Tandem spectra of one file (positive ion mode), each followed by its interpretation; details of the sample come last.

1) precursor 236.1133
{"masses": [107.049,117.055,126.055,130.086,138.055,142.077,143.081,144.065,159.065,162.092,176.071,176.106,190.087,190.123,203.102,204.105,208.025,218.118], "heights": [63,40,45,62,66,20,23,20,1000,23,21,29,23,29,21,28,23,75], "assignment": ["C7H7O+ (loss of C2H11NO5)","C5H9O3+ (loss of C4H9NO3)","","","","","","","C7H11O4+ (loss of C2H7NO2)","","","","","","","","",""]}
Assignment: Likely triacetin, CC(=O)OCC(COC(C)=O)OC(C)=O (C9H14O6, [M+NH4]+). tR 1.2 min.
Structure candidates for C9H14O6 [M+NH4]+, most likely first: 0.78 triacetin, CC(=O)OCC(COC(C)=O)OC(C)=O | 0.04 1,1-diacetyloxypropan-2-yl acetate, CC(=O)OC(C)C(OC(C)=O)OC(C)=O | 0.18 something else

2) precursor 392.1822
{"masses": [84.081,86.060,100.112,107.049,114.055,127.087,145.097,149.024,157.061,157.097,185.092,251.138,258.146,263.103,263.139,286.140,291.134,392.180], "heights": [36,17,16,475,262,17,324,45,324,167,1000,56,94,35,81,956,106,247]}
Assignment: Ranked ion formulas (unconfirmed): C19H26N3O6+ (score 0.76, explains 95%). If right, neutral C19H25N3O6, [M+H]+. Under C19H26N3O6+: fragments: 291.134 C15H19N2O4+, 286.140 C12H20N3O5+, 263.139 C14H19N2O3+, 185.092 C8H13N2O3+, 157.097 C7H13N2O2+, 157.061 C6H9N2O3+, 149.024 C8H5O3+, 145.097 C6H13N2O2+, 114.055 C5H8NO2+, 107.049 C7H7O+. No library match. tR 1.2 min.

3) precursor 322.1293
{"masses": [83.061,95.060,100.076,100.112,107.049,125.017,128.071,129.018,142.087,185.081,196.006,219.059,245.081,272.113,278.060,278.132,304.114,322.130], "heights": [22,19,165,68,24,52,1000,186,98,122,28,103,20,26,33,65,38,335], "assignment": ["","","C5H10NO+","C6H14N+","","","C6H10NO2+ (loss of C10H10O4)","C5H5O4+ (loss of C11H15NO2)","C7H12NO2+ (loss of C9H8O4)","C9H13O4+ (loss of C7H7NO2)","","","","","","","","precursor"]}
Assignment: Tentative composition C16H20NO6+. tR 1.2 min.

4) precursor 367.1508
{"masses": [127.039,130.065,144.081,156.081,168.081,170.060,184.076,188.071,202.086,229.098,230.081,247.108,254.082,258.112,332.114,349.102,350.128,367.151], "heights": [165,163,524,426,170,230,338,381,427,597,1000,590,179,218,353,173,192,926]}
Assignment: Mass differences fit H2O + NH3 to 332.114. Ranked ion formulas (unconfirmed): C17H23N2O7+ (score 0.74, explains 89%). If right, neutral C17H22N2O7, [M+H]+. Under C17H23N2O7+: assigned ions: 332.114 C17H18NO6+, 258.112 C15H16NO3+, 254.082 C15H12NO3+, 247.108 C13H15N2O3+, 230.081 C13H12NO3+, 229.098 C13H13N2O2+, 202.086 C12H12NO2+, 188.071 C11H10NO2+, 184.076 C12H10NO+, 170.060 C11H8NO+, 168.081 C12H10N+, 156.081 C11H10N+, 144.081 C10H10N+, 130.065 C9H8N+, 127.039 C6H7O3+. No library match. tR 1.3 min.

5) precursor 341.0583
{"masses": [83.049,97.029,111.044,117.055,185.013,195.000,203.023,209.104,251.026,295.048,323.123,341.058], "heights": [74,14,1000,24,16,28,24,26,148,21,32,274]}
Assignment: Fragments with one fitting formula: 111.044 C6H7O2+, 83.049 C5H7O+. No formula scored well. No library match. tR 1.3 min.

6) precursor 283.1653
{"masses": [84.081,86.096,89.060,107.049,111.044,137.046,163.075,177.091,180.065,191.070,209.129,223.145,224.152,253.119,265.001,265.116,268.142,283.165], "heights": [17,12,13,13,92,18,12,13,19,12,156,14,245,23,56,22,26,1000], "assignment": ["C5H10N+ (loss of C9H13NO4)","C5H12N+ (loss of C9H11NO4)","","C7H7O+ (loss of C7H16N2O3)","C6H7O2+ (loss of C8H16N2O2)","","C10H11O2+ (loss of C4H12N2O2)","C11H13O2+ (loss of C3H10N2O2)","C9H10NO3+ (loss of C5H13NO)","C11H11O3+ (loss of C3H12N2O)","C11H17N2O2+ (loss of C3H6O2)","C12H19N2O2+ (loss of C2H4O2)","C12H20N2O2+•","C12H17N2O4+ (loss of C2H6)","","","C13H20N2O4+•","precursor"]}
Assignment: Tentative composition C14H23N2O4+. tR 1.3 min.

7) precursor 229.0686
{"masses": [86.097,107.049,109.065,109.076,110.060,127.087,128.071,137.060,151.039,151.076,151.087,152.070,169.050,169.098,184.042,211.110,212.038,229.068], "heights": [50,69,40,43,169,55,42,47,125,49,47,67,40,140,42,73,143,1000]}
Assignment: Fragments with one fitting formula: 152.070 C8H10NO2+, 110.060 C6H8NO+, 109.076 C6H9N2+. No formula scored well. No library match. tR 1.3 min.

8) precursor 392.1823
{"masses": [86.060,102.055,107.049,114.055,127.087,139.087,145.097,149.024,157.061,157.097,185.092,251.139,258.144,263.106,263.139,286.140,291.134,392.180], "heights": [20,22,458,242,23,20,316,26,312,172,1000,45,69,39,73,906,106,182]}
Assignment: Ranked ion formulas (unconfirmed): C19H26N3O6+ (score 0.83, explains 100%). If right, neutral C19H25N3O6, [M+H]+. Under C19H26N3O6+: fragments: 291.134 C15H19N2O4+, 286.140 C12H20N3O5+, 263.139 C14H19N2O3+, 258.144 C11H20N3O4+, 251.139 C13H19N2O3+, 185.092 C8H13N2O3+, 157.097 C7H13N2O2+, 157.061 C6H9N2O3+, 145.097 C6H13N2O2+, 114.055 C5H8NO2+, 107.049 C7H7O+. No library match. tR 1.3 min.

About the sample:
Source given for the study: environmental samples
Mass spectrometer: Q Exactive
Extract: solid-phase extraction (PPL)
Material: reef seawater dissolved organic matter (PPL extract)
Setting: coral reef, Moorea
Data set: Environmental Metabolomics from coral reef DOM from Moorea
